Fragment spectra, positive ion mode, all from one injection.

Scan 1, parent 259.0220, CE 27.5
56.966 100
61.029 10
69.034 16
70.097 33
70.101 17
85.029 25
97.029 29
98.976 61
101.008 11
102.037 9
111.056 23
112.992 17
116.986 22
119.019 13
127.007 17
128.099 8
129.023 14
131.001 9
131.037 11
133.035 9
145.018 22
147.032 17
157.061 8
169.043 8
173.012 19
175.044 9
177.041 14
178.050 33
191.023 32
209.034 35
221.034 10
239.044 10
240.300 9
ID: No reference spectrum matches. No confident formula. Fragments with one fitting formula: 111.056 C5H7N2O+, 97.029 C5H5O2+, 85.029 C4H5O2+, 69.034 C4H5O+, 61.029 C2H5O2+.

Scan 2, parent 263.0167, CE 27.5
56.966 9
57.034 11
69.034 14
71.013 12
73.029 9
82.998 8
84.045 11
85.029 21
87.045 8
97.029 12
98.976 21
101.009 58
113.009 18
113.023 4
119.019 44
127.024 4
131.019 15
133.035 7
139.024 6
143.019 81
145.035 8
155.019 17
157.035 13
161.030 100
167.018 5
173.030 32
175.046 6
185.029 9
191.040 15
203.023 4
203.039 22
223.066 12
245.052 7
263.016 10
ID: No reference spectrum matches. No confident formula. Fragments with one fitting formula: 97.029 C5H5O2+, 85.029 C4H5O2+, 84.045 C4H6NO+, 73.029 C3H5O2+, 71.013 C3H3O2+, 57.034 C3H5O+.

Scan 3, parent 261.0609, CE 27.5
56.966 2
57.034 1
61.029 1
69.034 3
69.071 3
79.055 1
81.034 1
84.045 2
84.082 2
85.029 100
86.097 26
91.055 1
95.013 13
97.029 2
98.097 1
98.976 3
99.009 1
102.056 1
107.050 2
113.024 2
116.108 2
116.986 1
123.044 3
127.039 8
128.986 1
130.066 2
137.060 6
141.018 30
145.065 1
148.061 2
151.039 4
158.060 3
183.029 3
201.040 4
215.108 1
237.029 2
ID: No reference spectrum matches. No confident formula. Mass differences fit C6H8O6 to 85.029. Fragments with one fitting formula: 127.039 C6H7O3+, 95.013 C5H3O2+, 85.029 C4H5O2+.

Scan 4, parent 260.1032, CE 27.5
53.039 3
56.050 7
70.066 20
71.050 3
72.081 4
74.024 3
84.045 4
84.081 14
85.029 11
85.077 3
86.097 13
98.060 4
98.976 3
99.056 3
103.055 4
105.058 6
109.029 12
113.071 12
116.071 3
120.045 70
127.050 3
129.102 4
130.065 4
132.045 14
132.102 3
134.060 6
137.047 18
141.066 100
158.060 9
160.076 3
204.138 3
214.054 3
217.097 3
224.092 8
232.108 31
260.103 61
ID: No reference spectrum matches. Candidate ion formulas, none certain: C13H14N3O3+ 0.80. If right, neutral C13H13N3O3, [M+H]+. Assuming C13H14N3O3+: fragment formulas: 232.108 C12H14N3O2+, 141.066 C6H9N2O2+, 120.045 C7H6NO+. Mass differences fit CO to 232.108.

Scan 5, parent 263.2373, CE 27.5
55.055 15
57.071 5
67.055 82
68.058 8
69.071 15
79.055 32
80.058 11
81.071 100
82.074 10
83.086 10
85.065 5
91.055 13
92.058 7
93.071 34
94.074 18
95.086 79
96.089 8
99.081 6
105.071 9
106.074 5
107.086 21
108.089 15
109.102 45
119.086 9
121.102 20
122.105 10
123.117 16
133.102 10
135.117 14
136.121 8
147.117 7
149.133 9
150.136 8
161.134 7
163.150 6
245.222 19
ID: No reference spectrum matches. No confident formula. Fragments with one fitting formula: 123.117 C9H15+, 121.102 C9H13+, 109.102 C8H13+, 107.086 C8H11+, 95.086 C7H11+, 93.071 C7H9+, 81.071 C6H9+, 79.055 C6H7+.

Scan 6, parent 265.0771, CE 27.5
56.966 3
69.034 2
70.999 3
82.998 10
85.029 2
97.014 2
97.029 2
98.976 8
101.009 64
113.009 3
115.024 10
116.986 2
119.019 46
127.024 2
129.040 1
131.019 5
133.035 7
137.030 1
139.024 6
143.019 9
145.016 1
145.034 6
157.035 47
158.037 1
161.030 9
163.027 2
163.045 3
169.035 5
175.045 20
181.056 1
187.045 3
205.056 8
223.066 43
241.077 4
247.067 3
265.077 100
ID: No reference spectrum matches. No confident formula. Mass differences fit C2H2O to 223.066, C2H4O2 to 205.056, C5H8O4 to 133.035, C6H10O4 to 119.019.

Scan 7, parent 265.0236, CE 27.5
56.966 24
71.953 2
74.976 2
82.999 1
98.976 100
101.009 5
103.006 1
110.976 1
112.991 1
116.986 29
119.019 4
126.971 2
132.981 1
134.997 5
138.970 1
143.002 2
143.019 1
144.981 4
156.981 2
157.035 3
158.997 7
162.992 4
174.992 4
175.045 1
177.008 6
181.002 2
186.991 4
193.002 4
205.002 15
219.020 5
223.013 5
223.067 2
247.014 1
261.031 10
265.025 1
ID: Reads as calcium adduct ion (CaC7H13O8+).

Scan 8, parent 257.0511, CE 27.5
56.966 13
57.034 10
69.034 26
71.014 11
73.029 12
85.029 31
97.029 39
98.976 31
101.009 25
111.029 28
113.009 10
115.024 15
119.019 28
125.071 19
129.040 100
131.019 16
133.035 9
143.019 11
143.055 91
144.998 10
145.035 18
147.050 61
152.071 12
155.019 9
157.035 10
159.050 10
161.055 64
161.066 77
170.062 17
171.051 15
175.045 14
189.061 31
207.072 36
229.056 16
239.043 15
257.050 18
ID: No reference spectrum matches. No confident formula. Mass differences fit CO to 229.056, C3H2O3 to 171.051.

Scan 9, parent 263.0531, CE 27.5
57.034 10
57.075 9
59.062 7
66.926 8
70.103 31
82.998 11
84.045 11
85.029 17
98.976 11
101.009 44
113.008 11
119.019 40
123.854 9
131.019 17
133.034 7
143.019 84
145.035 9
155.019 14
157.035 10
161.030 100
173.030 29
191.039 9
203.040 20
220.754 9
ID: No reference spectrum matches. No confident formula. Fragments with one fitting formula: 85.029 C4H5O2+, 84.045 C4H6NO+, 57.034 C3H5O+.

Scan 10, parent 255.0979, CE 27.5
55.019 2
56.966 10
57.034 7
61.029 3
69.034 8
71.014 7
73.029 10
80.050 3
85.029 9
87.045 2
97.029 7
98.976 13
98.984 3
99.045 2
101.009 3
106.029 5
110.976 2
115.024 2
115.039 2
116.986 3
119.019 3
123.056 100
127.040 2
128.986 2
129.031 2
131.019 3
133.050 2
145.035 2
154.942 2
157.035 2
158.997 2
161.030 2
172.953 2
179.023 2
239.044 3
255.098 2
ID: Fragment formulas: 123.056 C6H7N2O+, 85.029 C4H5O2+, 73.029 C3H5O2+, 69.034 C4H5O+. [M]+ of C11H15N2O5, probably Nicotinamide riboside, NC(=O)c1ccc[n+](C2OC(CO)C(O)C2O)c1. Class: Organooxygen compounds.
Structure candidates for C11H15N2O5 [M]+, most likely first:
  Nicotinamide riboside, NC(=O)c1ccc[n+](C2OC(CO)C(O)C2O)c1: 85%
  something else: 15%

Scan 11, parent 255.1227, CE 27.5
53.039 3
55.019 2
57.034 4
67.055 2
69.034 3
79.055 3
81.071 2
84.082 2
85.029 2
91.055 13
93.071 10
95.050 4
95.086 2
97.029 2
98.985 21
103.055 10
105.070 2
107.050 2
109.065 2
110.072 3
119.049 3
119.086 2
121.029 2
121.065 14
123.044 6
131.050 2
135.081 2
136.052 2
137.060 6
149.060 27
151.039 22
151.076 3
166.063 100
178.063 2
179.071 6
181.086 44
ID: Peaks explained: 181.086 C10H13O3+, 149.060 C9H9O2+. Likely formula C13H18O5 ([M+H]+, ion C13H19O5+).

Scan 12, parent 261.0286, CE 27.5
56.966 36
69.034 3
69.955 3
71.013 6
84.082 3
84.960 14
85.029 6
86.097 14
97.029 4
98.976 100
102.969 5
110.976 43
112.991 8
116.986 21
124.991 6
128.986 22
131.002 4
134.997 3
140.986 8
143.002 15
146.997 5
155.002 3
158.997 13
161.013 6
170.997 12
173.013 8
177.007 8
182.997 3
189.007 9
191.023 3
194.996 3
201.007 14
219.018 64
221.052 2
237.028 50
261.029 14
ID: Reads as calcium adduct ion (CaC8H13O7+).

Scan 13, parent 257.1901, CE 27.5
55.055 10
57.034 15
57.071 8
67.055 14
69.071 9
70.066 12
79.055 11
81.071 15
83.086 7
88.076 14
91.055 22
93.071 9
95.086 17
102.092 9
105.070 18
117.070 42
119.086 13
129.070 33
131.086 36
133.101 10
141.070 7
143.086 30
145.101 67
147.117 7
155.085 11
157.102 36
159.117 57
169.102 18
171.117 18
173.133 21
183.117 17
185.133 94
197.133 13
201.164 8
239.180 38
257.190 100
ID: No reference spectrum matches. No confident formula. Mass differences fit H2O to 239.180. Fragments with one fitting formula: 159.117 C12H15+, 157.102 C12H13+, 145.101 C11H13+, 143.086 C11H11+, 131.086 C10H11+, 129.070 C10H9+, 117.070 C9H9+, 91.055 C7H7+. Often a marker: 91.055 (benzyl or tropylium); isomers are possible.

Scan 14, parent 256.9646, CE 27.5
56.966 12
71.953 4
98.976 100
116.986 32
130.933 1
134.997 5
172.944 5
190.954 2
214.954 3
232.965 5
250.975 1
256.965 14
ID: Likely inorganic or metal-containing ion.

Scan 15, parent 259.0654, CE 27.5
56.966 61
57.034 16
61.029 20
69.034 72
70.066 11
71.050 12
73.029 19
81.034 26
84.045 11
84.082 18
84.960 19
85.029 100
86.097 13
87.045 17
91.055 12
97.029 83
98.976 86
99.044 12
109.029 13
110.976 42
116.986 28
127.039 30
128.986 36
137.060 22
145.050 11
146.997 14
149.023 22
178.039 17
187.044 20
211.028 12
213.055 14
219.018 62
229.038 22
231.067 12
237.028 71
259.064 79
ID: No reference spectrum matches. No confident formula. Fragments with one fitting formula: 127.039 C6H7O3+, 109.029 C6H5O2+, 97.029 C5H5O2+, 87.045 C4H7O2+, 85.029 C4H5O2+, 81.034 C5H5O+, 73.029 C3H5O2+, 69.034 C4H5O+.

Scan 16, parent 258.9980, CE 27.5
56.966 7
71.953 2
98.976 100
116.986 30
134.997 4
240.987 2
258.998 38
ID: Likely inorganic or metal-containing ion.

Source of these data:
Study organism: Euonymus alatus
MS platform: Q Exactive
Project: Reference metabolome of Euonymus alatus, several tissues, redundant spectra removed
